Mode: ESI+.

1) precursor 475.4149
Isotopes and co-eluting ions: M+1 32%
205.1224(3) / 167.0704(8) C9H11O3+ / 163.1118(14) C11H15O+ / 149.0599(52) C9H9O2+ / 121.0649(4) C8H9O+ / 107.0492(100) C7H7O+ / 85.1013(3) / 71.0857(4)
-> [M+H]+ of C31H54O3; probably octadecyl 3-(3-tert-butyl-4-hydroxyphenyl)propanoate, CCCCCCCCCCCCCCCCCCOC(=O)CCc1ccc(O)c(C(C)(C)C)c1 or a near isomer. Likely class: Fatty Acyls. Confidence 0.71. Elutes at 6.8 min. Energy setting: 30.
Structure candidates for C31H54O3 [M+H]+, most likely first: 0.71 octadecyl 3-(3-tert-butyl-4-hydroxyphenyl)propanoate, CCCCCCCCCCCCCCCCCCOC(=O)CCc1ccc(O)c(C(C)(C)C)c1; 0.04 tetradecyl 3-(3,5-ditert-butyl-4-hydroxyphenyl)propanoate, CCCCCCCCCCCCCCOC(=O)CCc1cc(C(C)(C)C)c(O)c(C(C)(C)C)c1; 0.25 something else

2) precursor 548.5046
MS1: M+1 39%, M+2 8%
421.3573(21) / 420.3553(12) / 168.0738(18) / 167.0705(22) C9H11O3+ / 163.1112(10) C11H15O+ / 151.0656(12) / 150.0632(49) / 149.0599(73) C9H9O2+ / 108.0526(49) / 107.0493(100) C7H7O+
-> [M+NH4]+ of C35H62O3; probably Irganox 1076, CCCCCCCCCCCCCCCCCCOC(=O)CCc1cc(C(C)(C)C)c(O)c(C(C)(C)C)c1 or a near isomer. Likely class: Fatty Acyls. Confidence 0.80. Elutes at 6.8 min. Energy setting: 30.
Structure candidates for C35H62O3 [M+NH4]+, most likely first: 0.48 Irganox 1076, CCCCCCCCCCCCCCCCCCOC(=O)CCc1cc(C(C)(C)C)c(O)c(C(C)(C)C)c1; 0.07 octadecyl 3-(2,3-ditert-butyl-4-hydroxyphenyl)propanoate, CCCCCCCCCCCCCCCCCCOC(=O)CCc1ccc(O)c(C(C)(C)C)c1C(C)(C)C; 0.04 CCCCCCCCCCCCCCC(CCC)OC(=O)CCc1cc(C(C)(C)C)c(O)c(C(C)(C)C)c1; 0.04 octadecyl 3-(2,6-ditert-butyl-4-hydroxyphenyl)propanoate, CCCCCCCCCCCCCCCCCCOC(=O)CCc1c(C(C)(C)C)cc(O)cc1C(C)(C)C; 0.03 octadecyl 3-(2,5-ditert-butyl-4-hydroxyphenyl)propanoate, CCCCCCCCCCCCCCCCCCOC(=O)CCc1cc(C(C)(C)C)c(O)cc1C(C)(C)C; 0.34 something else

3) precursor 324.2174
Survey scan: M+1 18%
219.1322(4) / 205.0864(8) / 149.0237(100) C8H5O3+ / 81.0695(3)
-> [M+NH4]+ of C18H26O4; probably Dipentyl phthalate, CCCCCOC(=O)c1ccccc1C(=O)OCCCCC or a near isomer. Likely class: Benzene and substituted derivatives. Confidence 0.83. Elutes at 6.8 min. Energy setting: 30.

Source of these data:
Organism: Arabidopsis thaliana
MS platform: Thermo Q Exactive HF hybrid Orbitrap
Method: lipidomics, CSH C18, positive mode
Material: plant tissue
Data set: Arabidopsis Nit1 knockout metabolomics
Repository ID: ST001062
